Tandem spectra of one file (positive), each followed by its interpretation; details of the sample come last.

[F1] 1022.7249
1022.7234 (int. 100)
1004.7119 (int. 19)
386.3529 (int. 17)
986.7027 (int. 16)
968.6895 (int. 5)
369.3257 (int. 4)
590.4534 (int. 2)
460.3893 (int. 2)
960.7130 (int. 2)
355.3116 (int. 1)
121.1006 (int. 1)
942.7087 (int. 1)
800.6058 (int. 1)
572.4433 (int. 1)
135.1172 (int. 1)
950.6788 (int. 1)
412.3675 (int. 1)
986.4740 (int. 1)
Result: Neutral losses: H2O to 1004.7119, 2 H2O to 986.7027, 3 H2O to 968.6895. Fragments with one fitting formula: 121.1006 C9H13+. Eluted at 9.0 min.

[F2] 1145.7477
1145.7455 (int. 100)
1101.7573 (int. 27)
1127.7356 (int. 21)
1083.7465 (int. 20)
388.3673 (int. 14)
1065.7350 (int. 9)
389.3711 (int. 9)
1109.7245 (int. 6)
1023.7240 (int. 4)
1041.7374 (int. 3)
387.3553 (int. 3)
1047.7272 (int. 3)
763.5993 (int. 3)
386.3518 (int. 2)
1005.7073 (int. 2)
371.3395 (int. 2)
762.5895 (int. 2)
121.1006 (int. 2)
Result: Neutral losses: H2O to 1127.7356, 2 H2O to 1109.7245, CO2 to 1101.7573. Fragments with one fitting formula: 121.1006 C9H13+. Eluted at 8.9 min.

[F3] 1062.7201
1062.7190 (int. 100) (precursor)
386.3532 (int. 17)
1044.7074 (int. 16) (C58H98N3O13+)
369.3246 (int. 5) (C25H41N2+)
925.3640 (int. 4)
138.1271 (int. 3) (C9H16N+)
124.1419 (int. 3)
Result: Ion C58H100N3O14+, likely [M+H]+ of C58H99N3O14; structure open. (p = 0.74). Eluted at 8.6 min.
Candidates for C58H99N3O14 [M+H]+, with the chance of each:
CNC(COC)C(=O)OC1CC=CC=CC(=O)OC(C(C)C(O)C(C)CCC(OC(=O)C(C)N(C)C)C(C)C(OC(C)=O)C(C)C=CN(C)C=O)CC=CC(OC)CC(C)CC=C(C)C(OC)CCC(C)C(O)C1C: 0.36
CNC(C)C(=O)OC(CCC(C)C(O)C(C)C1CC=CC(OC)CC(C)CC=C(C)C(OC)CCC(C)C(O)C(C)C(OC(=O)C(COC)N(C)C)CC=CC=CC(=O)O1)C(C)C(OC(C)=O)C(C)C=CN(C)C=O: 0.13
COCC(C(=O)OC1CC=CC=CC(=O)OC(C(C)C(O)C(C)CCC(OC(=O)CN(C)C)C(C)C(OC(C)=O)C(C)C=CN(C)C=O)CC=CC(OC)CC(C)CC=C(C)C(OC)CCC(C)C(O)C1C)N(C)C: 0.13
CNC(COC)C(=O)OC1C(C)CCC(OC)C(C)=CCC(C)CC(OC)C=CCC(C(C)C(O)C(C)CCC(OC(=O)C(C)N(C)C)C(C)C(OC(C)=O)C(C)C=CN(C)C=O)OC(=O)C=CC=CCC(O)C1C: 0.09
none of these: 0.29

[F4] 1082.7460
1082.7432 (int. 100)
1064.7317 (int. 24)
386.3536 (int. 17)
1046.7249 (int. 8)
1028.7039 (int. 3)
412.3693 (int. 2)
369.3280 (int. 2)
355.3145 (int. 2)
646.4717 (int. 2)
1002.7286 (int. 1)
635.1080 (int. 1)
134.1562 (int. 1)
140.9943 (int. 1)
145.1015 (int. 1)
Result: Neutral losses: H2O to 1064.7317, 2 H2O to 1046.7249. Eluted at 8.5 min.

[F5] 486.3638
89.0594 (int. 100) (C4H9O2+)
133.0858 (int. 43) (C6H13O3+)
177.1123 (int. 12) (C8H17O4+)
187.1702 (int. 10)
87.0439 (int. 5) (C4H7O2+)
168.8904 (int. 5)
Result: Tentatively CCCCCCCOCCOCCOCCOCCOCCOCCOCCOCCO (C23H48O9, [M+NH4]+). Likely class: Organooxygen compounds. (p = 0.51). Eluted at 8.9 min.
Candidates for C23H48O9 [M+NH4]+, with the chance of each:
CCCCCCCOCCOCCOCCOCCOCCOCCOCCOCCO: 0.51
CCC(C)CCCOCCOCCOCCOCCOCCOCCOCCOCCO: 0.07
none of these: 0.42

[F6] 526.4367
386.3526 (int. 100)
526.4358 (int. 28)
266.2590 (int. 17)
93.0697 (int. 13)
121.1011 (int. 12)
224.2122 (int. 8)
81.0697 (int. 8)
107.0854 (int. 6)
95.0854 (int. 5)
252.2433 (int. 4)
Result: Ranked ion formulas (unconfirmed): C33H56N3O2+ 0.51. If right, neutral C33H55N3O2, [M+H]+. Under C33H56N3O2+: main product ions: 386.3526 C25H44N3+, 266.2590 C16H32N3+, 252.2433 C15H30N3+, 224.2122 C13H26N3+, 121.1011 C9H13+, 107.0854 C8H11+, 95.0854 C7H11+, 93.0697 C7H9+, 81.0697 C6H9+. Eluted at 8.8 min.

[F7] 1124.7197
1124.7196 (int. 100) (precursor)
1080.7278 (int. 50) (C58H102N3O15+)
386.3539 (int. 36) (C27H46O+•)
1062.7152 (int. 20) (C58H100N3O14+)
1106.7059 (int. 17) (C59H100N3O16+)
1020.7019 (int. 10)
1044.7091 (int. 9) (C58H98N3O13+)
369.3241 (int. 7) (C25H41N2+)
1089.4653 (int. 6)
1088.7119 (int. 6)
422.9668 (int. 5) (C12H7O17+)
220.9963 (int. 4)
Result: [M+H-H2O]+ of C59H103N3O18; a weak lead is Niphimycin, CNC(=N)NCCCC=CCCCC(C)CC(C)C1OC(=O)C(C)C(O)C=CC(C)C(O)CC(O)C(C)C(O)CCC(C)C(O)CC2(O)OC(CC(OC(=O)CC(=O)O)CC(O)CC(O)C(C)C(O)C=CC=CC1C)CC(O)C2O or something close to it. (p = 0.51). Eluted at 8.7 min.
Candidates, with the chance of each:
Niphimycin, CNC(=N)NCCCC=CCCCC(C)CC(C)C1OC(=O)C(C)C(O)C=CC(C)C(O)CC(O)C(C)C(O)CCC(C)C(O)CC2(O)OC(CC(OC(=O)CC(=O)O)CC(O)CC(O)C(C)C(O)C=CC=CC1C)CC(O)C2O as [M+H-H2O]+: 0.14
Amycin A, CN=C(N)NCCCC=CCCCC(C)CC(C)C1OC(=O)C(C)C(O)C=CC(C)C(O)CC(O)C(C)C(O)CCC(C)C(O)CC2(O)OC3CC(CC(O)CC(O)C(C)C(O)C=CC=CC1C)OC(=O)CC(=O)OC2C(O)C3 as [M+H]+: 0.04
niphimycin C, CN=C(N)NCCCC=CCCCC(C)CC(C)C1OC(=O)C(C)C(O)C=CC(C)C(O)CC(O)C(C)C(O)CCC(C)C(O)CC2(O)OC(CC(O)CC(OC(=O)CC(=O)O)CC(O)C(C)C(O)C=CC=CC1C)CC(O)C2O as [M+H-H2O]+: 0.04
none of these: 0.78

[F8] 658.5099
89.0600 (int. 100) (C4H9O2+)
133.0867 (int. 72)
459.2842 (int. 44)
177.1138 (int. 21) (C11H15NO+•)
87.0446 (int. 11) (C4H7O2+)
175.9471 (int. 6)
90.9447 (int. 6)
125.9241 (int. 6)
149.8068 (int. 6)
423.2580 (int. 6)
Result: Best ion formula, uncertain: C33H72NO11+. This scan alone may not settle the call. (p = 0.76). Eluted at 8.9 min.

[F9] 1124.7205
1124.7148 (int. 100) (precursor)
1062.7141 (int. 47)
386.3516 (int. 42) (C25H44N3+)
1106.7036 (int. 39) (C59H100N3O16+)
1080.7228 (int. 35)
1044.7047 (int. 27) (C58H98N3O13+)
1088.6947 (int. 9) (C59H98N3O15+)
1026.6978 (int. 7) (C58H96N3O12+)
984.6763 (int. 7) (C57H94NO12+)
1020.6983 (int. 6) (C57H98NO14+)
369.3266 (int. 5) (C25H41N2+)
1002.7063 (int. 4)
862.8276 (int. 4)
594.8752 (int. 4)
174.0410 (int. 3)
145.8825 (int. 3)
121.1014 (int. 3) (C9H13+)
113.1472 (int. 3)
Result: Ion C59H102N3O17+, likely [M+H]+ of C59H101N3O17; structure open. (p = 0.77). Eluted at 9.1 min.

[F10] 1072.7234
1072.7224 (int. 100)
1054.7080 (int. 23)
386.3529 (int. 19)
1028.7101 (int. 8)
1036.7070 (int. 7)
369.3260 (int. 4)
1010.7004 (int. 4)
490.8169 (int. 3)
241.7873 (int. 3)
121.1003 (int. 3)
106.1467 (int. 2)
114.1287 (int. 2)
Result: Neutral losses: H2O to 1054.7080. Fragments with one fitting formula: 121.1003 C9H13+. Eluted at 8.7 min.

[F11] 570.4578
89.0594 (int. 100) (C4H9O2+)
133.0857 (int. 64) (C6H13O3+)
374.3173 (int. 37)
371.2276 (int. 34) (C16H35O9+)
386.3537 (int. 31)
282.2547 (int. 29)
299.6805 (int. 20)
201.0804 (int. 16)
570.4526 (int. 16) (precursor)
177.1118 (int. 10) (C8H17O4+)
167.0378 (int. 8)
448.3512 (int. 8)
351.1462 (int. 8)
95.0849 (int. 8) (C7H11+)
313.6982 (int. 7)
87.0441 (int. 7) (C4H7O2+)
93.0702 (int. 6) (C7H9+)
225.0436 (int. 6)
Result: Best ion formula, uncertain: C29H64NO9+. (p = 0.53). Eluted at 8.8 min.

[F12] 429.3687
116.0705 (int. 100) (C5H10NO2+)
429.3685 (int. 87) (precursor)
70.0650 (int. 51) (C4H8N+)
158.0809 (int. 46) (C7H12NO3+)
370.2948 (int. 32) (C21H40NO4+)
71.0490 (int. 25) (C4H7O+)
352.2838 (int. 18) (C21H38NO3+)
74.0235 (int. 17) (C2H4NO2+)
112.0756 (int. 7) (C6H10NO+)
88.0755 (int. 6) (C4H10NO+)
Result: Best ion formula, uncertain: C24H49N2O4+. Likely class: Carboxylic acids and derivatives. (p = 0.70). Eluted at 9.1 min.

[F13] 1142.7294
1142.7312 (int. 100) (precursor)
386.3530 (int. 34) (C25H44N3+)
1098.7422 (int. 32) (C58H104N3O16+)
1080.7311 (int. 25) (C58H102N3O15+)
1124.7211 (int. 23) (C59H102N3O17+)
1062.7203 (int. 12) (C58H100N3O14+)
1106.7102 (int. 7) (C59H100N3O16+)
1038.7205 (int. 5) (C56H100N3O14+)
760.5844 (int. 5) (C44H78N3O7+)
1044.7095 (int. 4)
369.3262 (int. 4) (C25H41N2+)
1020.7112 (int. 4)
412.3691 (int. 3)
404.3640 (int. 2)
460.3904 (int. 2)
126.9643 (int. 2)
1002.6993 (int. 2)
121.1007 (int. 2) (C9H13+)
Result: [M+H]+ of C59H103N3O18; a weak lead is Niphimycin, CNC(=N)NCCCC=CCCCC(C)CC(C)C1OC(=O)C(C)C(O)C=CC(C)C(O)CC(O)C(C)C(O)CCC(C)C(O)CC2(O)OC(CC(OC(=O)CC(=O)O)CC(O)CC(O)C(C)C(O)C=CC=CC1C)CC(O)C2O or something close to it. Likely class: Macrolides and analogues. (p = 0.51). Eluted at 8.8 min.
Candidates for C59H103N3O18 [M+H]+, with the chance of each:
Niphimycin, CNC(=N)NCCCC=CCCCC(C)CC(C)C1OC(=O)C(C)C(O)C=CC(C)C(O)CC(O)C(C)C(O)CCC(C)C(O)CC2(O)OC(CC(OC(=O)CC(=O)O)CC(O)CC(O)C(C)C(O)C=CC=CC1C)CC(O)C2O: 0.24
Scopafungin, CC(CCCC=CCCCN(C)C(=N)N)CC(C)C1OC(=O)C(C)C(O)C=CC(C)C(O)C(C)C(O)C(C)C(O)CCCC(O)CC2(O)OC(CC(OC(=O)CC(=O)O)CC(O)CC(O)C(C)C(O)C=CC=CC1C)CC(O)C2O: 0.19
niphimycin C, CN=C(N)NCCCC=CCCCC(C)CC(C)C1OC(=O)C(C)C(O)C=CC(C)C(O)CC(O)C(C)C(O)CCC(C)C(O)CC2(O)OC(CC(O)CC(OC(=O)CC(=O)O)CC(O)C(C)C(O)C=CC=CC1C)CC(O)C2O: 0.13
none of these: 0.44

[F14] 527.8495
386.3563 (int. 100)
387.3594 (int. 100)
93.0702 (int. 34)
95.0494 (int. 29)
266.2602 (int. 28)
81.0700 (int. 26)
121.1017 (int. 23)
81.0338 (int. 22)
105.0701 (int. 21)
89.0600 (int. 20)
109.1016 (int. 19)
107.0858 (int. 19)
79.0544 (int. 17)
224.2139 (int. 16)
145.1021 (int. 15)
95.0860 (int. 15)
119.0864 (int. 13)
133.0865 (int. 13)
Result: Fragments with one fitting formula: 109.1016 C8H13+, 107.0858 C8H11+, 105.0701 C8H9+, 95.0494 C6H7O+, 93.0702 C7H9+, 89.0600 C4H9O2+, 81.0700 C6H9+, 81.0338 C5H5O+, 79.0544 C6H7+. Often a marker: 89.0600 (polyethylene glycol unit); isomers are possible. Eluted at 8.7 min.

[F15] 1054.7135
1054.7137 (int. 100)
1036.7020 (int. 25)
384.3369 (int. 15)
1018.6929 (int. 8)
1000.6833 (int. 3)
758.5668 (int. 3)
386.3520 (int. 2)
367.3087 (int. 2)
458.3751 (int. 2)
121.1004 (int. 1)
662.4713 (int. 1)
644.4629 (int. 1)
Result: Neutral losses: H2O to 1036.7020. Fragments with one fitting formula: 121.1004 C9H13+. Eluted at 8.6 min.

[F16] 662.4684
89.0594 (int. 100) (C4H9O2+)
133.0858 (int. 51) (C6H13O3+)
87.0437 (int. 14) (C4H7O2+)
117.0908 (int. 12) (C6H13O2+)
187.1705 (int. 8)
177.1123 (int. 7) (C8H17O4+)
621.4276 (int. 5)
143.1443 (int. 5)
480.3170 (int. 5)
80.9428 (int. 5)
400.7627 (int. 5)
Result: Ion C31H68NO13+, likely [M+NH4]+ of C31H64O13; structure open. (p = 0.72). Eluted at 8.9 min.
Candidates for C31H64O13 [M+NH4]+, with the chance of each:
CCCCCCCOCCOCCOCCOCCOCCOCCOCCOCCOCCOCCOCCOCCO: 0.19
CC(CO)OCC(C)OCC(C)OCC(C)OCC(C)OCC(C)OCC(C)OCCOCCOCCOCCOCCO (in silico): 0.07
none of these: 0.74

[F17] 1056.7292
1056.7280 (int. 100) (precursor)
1038.7162 (int. 18) (C56H100N3O14+)
386.3525 (int. 15) (C25H44N3+)
1020.7061 (int. 6) (C56H98N3O13+)
369.3258 (int. 2) (C25H41N2+)
760.5809 (int. 2) (C44H78N3O7+)
1002.6959 (int. 2) (C56H96N3O12+)
664.4896 (int. 2) (C37H66N3O7+)
590.4524 (int. 2) (C34H60N3O5+)
404.3627 (int. 1) (C25H46N3O+)
121.1006 (int. 1) (C9H13+)
387.3546 (int. 1)
412.3688 (int. 1)
355.3107 (int. 1) (C24H39N2+)
646.4786 (int. 1) (C37H64N3O6+)
608.4648 (int. 1)
682.5021 (int. 1)
460.3894 (int. 1) (C28H50N3O2+)
Result: [M+H]+ of C56H101N3O15; a weak lead is Amycin B, CNC(=N)NCCCC=CCCCC(C)CC(C)C1OC(=O)C(C)C(O)C=CC(C)C(O)CC(O)C(C)C(O)CCC(C)C(O)CC2(O)OC(CC(O)CC(O)CC(O)C(C)C(O)C=CC=CC1C)CC(O)C2O or something close to it. (p = 0.52). Eluted at 8.7 min.
Candidates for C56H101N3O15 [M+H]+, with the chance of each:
Amycin B, CNC(=N)NCCCC=CCCCC(C)CC(C)C1OC(=O)C(C)C(O)C=CC(C)C(O)CC(O)C(C)C(O)CCC(C)C(O)CC2(O)OC(CC(O)CC(O)CC(O)C(C)C(O)C=CC=CC1C)CC(O)C2O: 0.31
CN=C(N)NCCCC=CCCCC(C)CC(C)C1OC(=O)C(C)C(O)C=CC(C)C(O)C(C)C(O)C(C)C(O)CCCC(O)CC2(O)OC(CC(O)CC(O)CC(O)C(C)C(O)C=CC=CC1C)CC(O)C2O: 0.14
none of these: 0.55

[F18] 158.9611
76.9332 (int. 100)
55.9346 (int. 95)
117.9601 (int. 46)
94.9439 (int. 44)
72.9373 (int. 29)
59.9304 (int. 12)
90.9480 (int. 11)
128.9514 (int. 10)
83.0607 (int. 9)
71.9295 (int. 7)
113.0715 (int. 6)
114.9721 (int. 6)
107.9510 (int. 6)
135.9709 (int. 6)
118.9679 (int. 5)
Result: Reads as inorganic or metal-containing ion. (p = 0.80). Eluted at 8.7 min.

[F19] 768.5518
412.3682 (int. 100)
628.4681 (int. 26)
386.3518 (int. 13)
416.3625 (int. 11)
556.4467 (int. 6)
147.1159 (int. 5) (C11H15+)
320.3047 (int. 4)
Result: Tentatively the lipid PE 36:1 (C41H80NO8P, [M+Na]+). This scan alone may not settle the call. (p = 0.69). Eluted at 8.8 min.

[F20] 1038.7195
1038.7175 (int. 100) (precursor)
386.3542 (int. 18) (C27H46O+•)
1020.7075 (int. 16) (C56H98N3O13+)
1002.6968 (int. 5) (C56H96N3O12+)
369.3250 (int. 3) (C25H41N2+)
646.4737 (int. 2)
760.5894 (int. 2) (C42H82NO10+)
984.6918 (int. 2)
121.1013 (int. 1) (C9H13+)
628.4730 (int. 1) (C30H66N3O10+)
355.3135 (int. 1)
940.6916 (int. 1)
412.3707 (int. 1)
883.9938 (int. 1)
891.1699 (int. 1)
109.1007 (int. 1) (C8H13+)
167.2004 (int. 1)
148.0561 (int. 1)
Result: Best ion formula, uncertain: C56H100N3O14+. Another ion of the same compound would help confirm this. (p = 0.82). Eluted at 8.8 min.

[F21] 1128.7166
1128.7146 (int. 100) (precursor)
1084.7274 (int. 34) (C57H102N3O16+)
386.3523 (int. 26) (C25H44N3+)
1110.7045 (int. 23) (C58H100N3O17+)
1066.7126 (int. 21) (C57H100N3O15+)
1048.7017 (int. 10) (C57H98N3O14+)
1092.6941 (int. 7) (C58H98N3O16+)
1024.7043 (int. 5) (C55H98N3O14+)
746.5679 (int. 4) (C43H76N3O7+)
1030.6920 (int. 4) (C57H96N3O13+)
369.3246 (int. 3) (C25H41N2+)
1006.6938 (int. 3)
355.3104 (int. 2) (C24H39N2+)
404.3637 (int. 2)
121.1007 (int. 2) (C9H13+)
412.3694 (int. 2)
706.5051 (int. 2)
387.3534 (int. 2)
Result: Ion C58H102N3O18+, likely [M+H]+ of C58H101N3O18; structure open. (p = 0.77). Eluted at 8.6 min.

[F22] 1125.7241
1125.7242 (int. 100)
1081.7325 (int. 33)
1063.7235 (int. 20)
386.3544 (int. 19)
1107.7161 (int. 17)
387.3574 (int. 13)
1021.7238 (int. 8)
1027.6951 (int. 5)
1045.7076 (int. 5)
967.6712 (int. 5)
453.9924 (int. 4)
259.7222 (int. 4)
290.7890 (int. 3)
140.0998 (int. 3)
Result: Best ion formula, uncertain: C59H102N3O17+. The selected precursor is its M+1 isotope peak. (p = 0.86). Eluted at 8.7 min.

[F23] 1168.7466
1168.7434 (int. 100) (precursor)
1124.7537 (int. 32) (C60H106N3O16+)
1106.7412 (int. 26)
1150.7301 (int. 22) (C61H104N3O17+)
412.3691 (int. 14)
1088.7357 (int. 14) (C60H102N3O14+)
386.3536 (int. 12)
1132.7250 (int. 7) (C61H102N3O16+)
1070.7250 (int. 6)
1064.7330 (int. 5) (C58H102N3O14+)
251.7860 (int. 4)
819.1647 (int. 4)
403.2505 (int. 4) (C27H33NO2+•)
267.9928 (int. 3) (C6H6NO11+)
143.1528 (int. 3)
129.8558 (int. 3)
Result: Best ion formula, uncertain: C61H106N3O18+. (p = 0.58). Eluted at 8.6 min.

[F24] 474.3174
159.0762 (int. 100) (C6H11N2O3+)
283.1652 (int. 73) (C14H23N2O4+)
115.0863 (int. 39) (C5H11N2O+)
70.0649 (int. 30) (C4H8N+)
97.1010 (int. 30) (C7H13+)
297.1807 (int. 25) (C15H25N2O4+)
301.1757 (int. 23) (C14H25N2O5+)
113.0707 (int. 23) (C5H9N2O+)
239.1751 (int. 16) (C13H23N2O2+)
114.0548 (int. 14) (C5H8NO2+)
125.0959 (int. 13) (C8H13O+)
139.1117 (int. 8) (C9H15O+)
257.1857 (int. 7) (C13H25N2O3+)
69.0697 (int. 7) (C5H9+)
81.0696 (int. 5) (C6H9+)
121.1007 (int. 5) (C9H13+)
300.1920 (int. 5) (C14H26N3O4+)
315.1912 (int. 5) (C15H27N2O5+)
Result: Ion C23H44N3O7+, likely [M+H]+ of C23H43N3O7; structure open. (p = 0.79). Eluted at 8.6 min.

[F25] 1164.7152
1120.7212 (int. 100) (C58H103N3NaO16+)
942.6411 (int. 41)
1164.7067 (int. 39) (precursor)
1102.7125 (int. 32) (C58H101N3NaO15+)
1046.6812 (int. 28)
998.6685 (int. 17)
568.4127 (int. 16)
1028.6764 (int. 15)
968.6586 (int. 13)
1024.6827 (int. 11)
1042.6957 (int. 10)
924.6464 (int. 7)
1084.6923 (int. 7)
986.6518 (int. 6)
668.4626 (int. 6) (C39H62N3O6+)
642.4412 (int. 6)
335.2188 (int. 6) (C18H32NaO4+)
546.4280 (int. 6)
Result: [M+Na]+ of C59H103N3O18; a weak lead is Niphimycin, CNC(=N)NCCCC=CCCCC(C)CC(C)C1OC(=O)C(C)C(O)C=CC(C)C(O)CC(O)C(C)C(O)CCC(C)C(O)CC2(O)OC(CC(OC(=O)CC(=O)O)CC(O)CC(O)C(C)C(O)C=CC=CC1C)CC(O)C2O or something close to it. Likely class: Macrolides and analogues. (p = 0.51). Eluted at 8.8 min.
Candidates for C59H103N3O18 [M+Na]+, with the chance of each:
Niphimycin, CNC(=N)NCCCC=CCCCC(C)CC(C)C1OC(=O)C(C)C(O)C=CC(C)C(O)CC(O)C(C)C(O)CCC(C)C(O)CC2(O)OC(CC(OC(=O)CC(=O)O)CC(O)CC(O)C(C)C(O)C=CC=CC1C)CC(O)C2O: 0.35
niphimycin C, CN=C(N)NCCCC=CCCCC(C)CC(C)C1OC(=O)C(C)C(O)C=CC(C)C(O)CC(O)C(C)C(O)CCC(C)C(O)CC2(O)OC(CC(O)CC(OC(=O)CC(=O)O)CC(O)C(C)C(O)C=CC=CC1C)CC(O)C2O: 0.12
Scopafungin, CC(CCCC=CCCCN(C)C(=N)N)CC(C)C1OC(=O)C(C)C(O)C=CC(C)C(O)C(C)C(O)C(C)C(O)CCCC(O)CC2(O)OC(CC(OC(=O)CC(=O)O)CC(O)CC(O)C(C)C(O)C=CC=CC1C)CC(O)C2O: 0.08
CN=C(N)NCCCC=CCCCC(C)CC(C)C1OC(=O)C(C)C(O)C=CC(C)C(O)C(C)C(O)C(C)C(O)CCCC(O)CC2(O)OC(CC(OC(=O)CC(=O)O)CC(O)CC(O)C(C)C(O)C=CC=CC1C)CC(O)C2O: 0.04
none of these: 0.41

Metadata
Source: Amycolatopsis japonicum
Mass spectrometer: Orbitrap ID-X
Preparation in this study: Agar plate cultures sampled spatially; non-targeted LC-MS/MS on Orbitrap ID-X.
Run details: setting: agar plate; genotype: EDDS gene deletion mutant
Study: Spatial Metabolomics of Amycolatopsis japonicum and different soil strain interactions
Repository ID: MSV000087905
